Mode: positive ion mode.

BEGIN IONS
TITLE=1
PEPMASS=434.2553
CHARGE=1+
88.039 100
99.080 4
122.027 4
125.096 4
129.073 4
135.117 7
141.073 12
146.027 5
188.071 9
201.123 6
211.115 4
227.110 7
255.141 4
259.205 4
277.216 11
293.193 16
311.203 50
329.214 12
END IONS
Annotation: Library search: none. Candidate ion formulas, none certain: C21H40NO6S+ (96% of fragment height). By mass alone: 135.117 C10H15+, 88.039 C3H6NO2+. Retention 3.6 min.

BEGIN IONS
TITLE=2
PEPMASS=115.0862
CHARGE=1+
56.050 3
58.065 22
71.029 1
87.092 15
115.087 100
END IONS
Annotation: [M+H]+ of C5H10N2O; best candidate, uncertain: 1,3-Dimethyl-2-imidazolidinone, CN1CCN(C)C1=O. Retention 3.7 min.
Candidates for C5H10N2O [M+H]+, with the chance of each: 0.68 1,3-Dimethyl-2-imidazolidinone, CN1CCN(C)C1=O; 0.07 1-methylpiperazin-2-one, CN1CCNCC1=O; 0.25 not listed

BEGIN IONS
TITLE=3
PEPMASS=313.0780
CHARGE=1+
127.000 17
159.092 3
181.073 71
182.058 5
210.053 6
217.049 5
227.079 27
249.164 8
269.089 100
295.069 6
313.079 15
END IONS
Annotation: [M+Na]+ of C14H14N2O5; best candidate, uncertain: Malonyltryptophan, O=C(O)CC(=O)NC(Cc1c[nH]c2ccccc12)C(=O)O. Retention 3.6 min.
Candidates for C14H14N2O5 [M+Na]+, with the chance of each: 0.60 Malonyltryptophan, O=C(O)CC(=O)NC(Cc1c[nH]c2ccccc12)C(=O)O; 0.40 not listed

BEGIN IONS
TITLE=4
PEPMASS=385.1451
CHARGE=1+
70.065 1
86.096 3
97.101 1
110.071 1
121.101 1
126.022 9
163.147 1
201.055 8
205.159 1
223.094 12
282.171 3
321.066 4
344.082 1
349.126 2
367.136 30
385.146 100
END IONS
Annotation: Best ion formula, uncertain: C16H26NaO9+. Retention 3.5 min.
Candidates for C16H26O9 [M+Na]+, with the chance of each: 0.10 CC(O)(COC1OC(CO)C(O)C(O)C1O)C1=C(C(=O)O)CCCC1; 0.90 not listed

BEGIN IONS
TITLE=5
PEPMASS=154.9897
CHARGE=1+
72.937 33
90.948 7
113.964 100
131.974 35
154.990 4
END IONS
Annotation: Reads as inorganic or metal-containing ion. Retention 3.7 min.

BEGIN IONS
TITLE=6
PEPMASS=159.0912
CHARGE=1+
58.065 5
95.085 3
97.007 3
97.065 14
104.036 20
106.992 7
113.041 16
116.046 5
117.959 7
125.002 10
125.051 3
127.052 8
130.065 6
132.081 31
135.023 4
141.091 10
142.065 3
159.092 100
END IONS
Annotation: Best ion formula, uncertain: C10H11N2+. Retention 3.6 min.

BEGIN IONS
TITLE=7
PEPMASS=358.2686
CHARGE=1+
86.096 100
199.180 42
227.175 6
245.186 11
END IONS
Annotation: Ion C18H36N3O4+, likely [M+H]+ of C18H35N3O4; structure open. Retention 3.6 min.
Candidates for C18H35N3O4 [M+H]+, with the chance of each: 0.15 Leu-leu-leu, CC(C)CC(N)C(=O)NC(CC(C)C)C(=O)NC(CC(C)C)C(=O)O; 0.04 Ile-Ile-Ile, CCC(C)C(N)C(=O)NC(C(=O)NC(C(=O)O)C(C)CC)C(C)CC; 0.81 not listed

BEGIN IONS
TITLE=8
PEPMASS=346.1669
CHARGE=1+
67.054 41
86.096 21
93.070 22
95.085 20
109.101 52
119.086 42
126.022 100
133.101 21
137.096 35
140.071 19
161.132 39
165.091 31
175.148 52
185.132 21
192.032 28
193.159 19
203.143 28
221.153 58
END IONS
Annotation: Peaks explained: 221.153 C14H21O2+, 126.022 C2H8NO3S+. A weak lead: FA 14:3;O amide of taurine, C16H27NO5S, [M+H]+. Retention 3.4 min.

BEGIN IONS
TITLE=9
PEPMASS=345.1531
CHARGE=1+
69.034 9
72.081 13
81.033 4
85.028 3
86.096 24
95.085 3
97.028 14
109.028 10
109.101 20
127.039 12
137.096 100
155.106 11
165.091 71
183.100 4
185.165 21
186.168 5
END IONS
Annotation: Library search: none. Formula: undetermined. Mass differences fit C6H12O6 to 165.091. By mass alone: 137.096 C9H13O+, 109.101 C8H13+, 86.096 C5H12N+. Commonly read as 86.096 (leucine or isoleucine immonium), though other structures fit. Retention 3.5 min.

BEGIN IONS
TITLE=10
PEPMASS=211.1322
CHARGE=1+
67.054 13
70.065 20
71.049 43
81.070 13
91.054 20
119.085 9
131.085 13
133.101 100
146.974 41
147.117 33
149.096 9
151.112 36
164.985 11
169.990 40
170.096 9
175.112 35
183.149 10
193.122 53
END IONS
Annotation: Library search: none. Formula: undetermined. Mass differences fit H2O to 193.122, 2 H2O to 175.112, C2H4O2 to 151.112, CH2O2 + H2O to 147.117. By mass alone: 151.112 C10H15O+, 133.101 C10H13+, 71.049 C4H7O+. Retention 3.4 min.

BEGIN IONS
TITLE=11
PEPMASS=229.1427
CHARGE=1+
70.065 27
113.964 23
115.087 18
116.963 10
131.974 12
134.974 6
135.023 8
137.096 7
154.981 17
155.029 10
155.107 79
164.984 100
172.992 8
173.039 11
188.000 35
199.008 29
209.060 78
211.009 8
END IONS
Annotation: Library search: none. Formula: undetermined. By mass alone: 155.107 C9H15O2+, 137.096 C9H13O+, 70.065 C4H8N+. Commonly read as 70.065 (proline immonium), though other structures fit. Retention 3.5 min.

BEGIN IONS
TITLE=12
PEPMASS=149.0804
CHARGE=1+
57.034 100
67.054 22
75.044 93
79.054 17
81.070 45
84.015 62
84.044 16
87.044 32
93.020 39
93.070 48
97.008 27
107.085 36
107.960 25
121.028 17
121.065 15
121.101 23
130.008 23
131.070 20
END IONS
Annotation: Composition C6H13O4+; not identified further. Retention 3.4 min.

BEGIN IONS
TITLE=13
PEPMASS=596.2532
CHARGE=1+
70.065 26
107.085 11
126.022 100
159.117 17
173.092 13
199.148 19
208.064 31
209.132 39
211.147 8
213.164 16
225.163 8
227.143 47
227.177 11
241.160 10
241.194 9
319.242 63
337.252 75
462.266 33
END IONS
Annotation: Assigned ions: 337.252 C24H33O+, 126.022 C2H8NO3S+. Tentatively 3-Sulfocholyltaurine, CC(CCC(=O)NCCS(=O)(=O)O)C1CCC2C3C(O)CC4CC(OS(=O)(=O)O)CCC4(C)C3CC(O)C12C or a related isomer (C26H45NO10S2, [M+H]+). Class: Steroids and steroid derivatives. Retention 3.7 min.
Candidates for C26H45NO10S2 [M+H]+, with the chance of each: 0.10 CC(CCC(=O)NCCS(=O)(=O)O)C1CCC2C3C(OS(=O)(=O)O)CC4CC(O)CCC4(C)C3CC(O)C12C; 0.07 3-Sulfocholyltaurine, CC(CCC(=O)NCCS(=O)(=O)O)C1CCC2C3C(O)CC4CC(OS(=O)(=O)O)CCC4(C)C3CC(O)C12C; 0.83 not listed

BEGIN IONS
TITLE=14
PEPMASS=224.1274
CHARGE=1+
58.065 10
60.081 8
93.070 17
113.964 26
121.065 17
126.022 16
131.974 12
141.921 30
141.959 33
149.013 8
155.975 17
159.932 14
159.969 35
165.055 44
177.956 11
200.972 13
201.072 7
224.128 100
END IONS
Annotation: Composition C12H18NO3+; not identified further. A better scan would help confirm this. Some main peaks are unassigned, so the spectrum may be mixed. Retention 3.6 min.

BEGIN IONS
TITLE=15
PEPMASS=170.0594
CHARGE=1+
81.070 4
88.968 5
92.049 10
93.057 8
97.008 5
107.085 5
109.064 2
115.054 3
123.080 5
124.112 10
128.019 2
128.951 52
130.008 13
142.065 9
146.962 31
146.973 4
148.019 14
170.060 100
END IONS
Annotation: Composition C11H8NO+; not identified further. Retention 3.6 min.

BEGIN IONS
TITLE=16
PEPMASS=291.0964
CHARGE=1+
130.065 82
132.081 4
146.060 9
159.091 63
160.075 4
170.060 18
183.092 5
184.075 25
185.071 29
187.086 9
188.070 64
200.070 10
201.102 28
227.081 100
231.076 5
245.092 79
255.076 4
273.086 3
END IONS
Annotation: [M+H]+ of C14H14N2O5; best candidate, uncertain: Malonyltryptophan, O=C(O)CC(=O)NC(Cc1c[nH]c2ccccc12)C(=O)O. Class: Carboxylic acids and derivatives. Retention 3.6 min.
Candidates for C14H14N2O5 [M+H]+, with the chance of each: 0.68 Malonyltryptophan, O=C(O)CC(=O)NC(Cc1c[nH]c2ccccc12)C(=O)O; 0.32 not listed

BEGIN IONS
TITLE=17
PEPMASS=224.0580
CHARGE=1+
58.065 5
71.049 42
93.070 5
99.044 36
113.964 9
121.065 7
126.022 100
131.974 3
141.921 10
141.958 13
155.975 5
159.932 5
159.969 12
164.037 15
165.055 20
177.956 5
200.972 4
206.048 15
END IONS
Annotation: Assigned ions: 126.022 C2H8NO3S+, 99.044 C5H7O2+, 71.049 C4H7O+. Ion C7H14NO5S+, likely [M+H]+ of C7H13NO5S; structure open. Retention 3.4 min.

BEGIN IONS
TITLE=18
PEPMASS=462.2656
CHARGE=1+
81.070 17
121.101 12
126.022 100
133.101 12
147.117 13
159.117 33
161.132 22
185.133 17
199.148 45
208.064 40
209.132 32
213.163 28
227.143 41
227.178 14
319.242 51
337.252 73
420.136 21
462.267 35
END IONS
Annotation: Best ion formula, uncertain: C26H40NO4S+. Retention 3.7 min.

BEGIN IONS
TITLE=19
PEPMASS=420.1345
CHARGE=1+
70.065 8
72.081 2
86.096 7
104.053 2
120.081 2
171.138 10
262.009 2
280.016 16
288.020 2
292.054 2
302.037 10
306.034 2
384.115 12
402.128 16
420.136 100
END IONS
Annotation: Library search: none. Formula: undetermined. Mass differences fit 2 H2O to 384.115. By mass alone: 171.138 C10H19O2+, 86.096 C5H12N+, 70.065 C4H8N+. Commonly read as 86.096 (leucine or isoleucine immonium), 70.065 (proline immonium), though other structures fit. Retention 3.4 min.

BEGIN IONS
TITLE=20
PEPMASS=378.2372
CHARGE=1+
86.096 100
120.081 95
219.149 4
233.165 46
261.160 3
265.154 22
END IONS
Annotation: Tentatively Ile-Phe-Val, CCC(C)C(N)C(=O)NC(Cc1ccccc1)C(=O)NC(C(=O)O)C(C)C or a related isomer (C20H31N3O4, [M+H]+). Retention 3.5 min.
Candidates for C20H31N3O4 [M+H]+, with the chance of each: 0.56 Ile-Phe-Val, CCC(C)C(N)C(=O)NC(Cc1ccccc1)C(=O)NC(C(=O)O)C(C)C; 0.44 not listed

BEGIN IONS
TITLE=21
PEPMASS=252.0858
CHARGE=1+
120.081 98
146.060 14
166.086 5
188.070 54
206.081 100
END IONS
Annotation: Assigned ions: 206.081 C11H12NO3+, 188.070 C11H10NO2+, 166.086 C9H12NO2+, 146.060 C9H8NO+, 120.081 C8H10N+. Likely n-carboxyacetyl-d-phenylalanine, O=C(O)CC(=O)NC(Cc1ccccc1)C(=O)O (C12H13NO5, [M+H]+). Class: Carboxylic acids and derivatives. Retention 3.4 min.
Candidates for C12H13NO5 [M+H]+, with the chance of each: 0.75 n-carboxyacetyl-d-phenylalanine, O=C(O)CC(=O)NC(Cc1ccccc1)C(=O)O; 0.25 not listed

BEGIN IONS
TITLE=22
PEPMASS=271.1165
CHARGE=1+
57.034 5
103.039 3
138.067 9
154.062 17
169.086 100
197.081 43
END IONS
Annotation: [M+H]+ of C13H18O6; best candidate, uncertain: [2-(3,4,5-trimethoxyphenyl)-1,3-dioxolan-4-yl]methanol, COc1cc(C2OCC(CO)O2)cc(OC)c1OC. Retention 3.7 min.
Candidates for C13H18O6 [M+H]+, with the chance of each: 0.56 [2-(3,4,5-trimethoxyphenyl)-1,3-dioxolan-4-yl]methanol, COc1cc(C2OCC(CO)O2)cc(OC)c1OC; 0.44 not listed

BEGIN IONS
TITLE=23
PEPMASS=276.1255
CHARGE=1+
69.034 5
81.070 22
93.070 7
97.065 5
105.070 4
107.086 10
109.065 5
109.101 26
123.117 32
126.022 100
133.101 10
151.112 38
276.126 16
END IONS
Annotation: A weak lead: FA 10:1;O amide of taurine, C12H23NO5S, [M+H-H2O]+. Retention 3.5 min.

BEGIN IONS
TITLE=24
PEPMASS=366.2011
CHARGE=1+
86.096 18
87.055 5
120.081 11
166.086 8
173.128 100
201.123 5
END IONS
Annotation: Tentatively Ser-Leu-Phe, CC(C)CC(NC(=O)C(N)CO)C(=O)NC(Cc1ccccc1)C(=O)O or a related isomer (C18H27N3O5, [M+H]+). Retention 3.5 min.
Candidates for C18H27N3O5 [M+H]+, with the chance of each: 0.26 Ser-Leu-Phe, CC(C)CC(NC(=O)C(N)CO)C(=O)NC(Cc1ccccc1)C(=O)O; 0.07 Ser-Ile-Phe, CCC(C)C(NC(=O)C(N)CO)C(=O)NC(Cc1ccccc1)C(=O)O; 0.67 not listed

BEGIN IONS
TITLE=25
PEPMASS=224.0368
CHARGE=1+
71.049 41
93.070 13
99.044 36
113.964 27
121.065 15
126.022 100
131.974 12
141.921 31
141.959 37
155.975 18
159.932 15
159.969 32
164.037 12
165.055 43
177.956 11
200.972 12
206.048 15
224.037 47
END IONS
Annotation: Probably not a sample metabolite as such: iron adduct ion, FeC6H17N2OCl+. A better scan would help confirm this. Retention 3.7 min.

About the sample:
Organism or sample type: Nasua nasua
MS platform: Q Exactive
This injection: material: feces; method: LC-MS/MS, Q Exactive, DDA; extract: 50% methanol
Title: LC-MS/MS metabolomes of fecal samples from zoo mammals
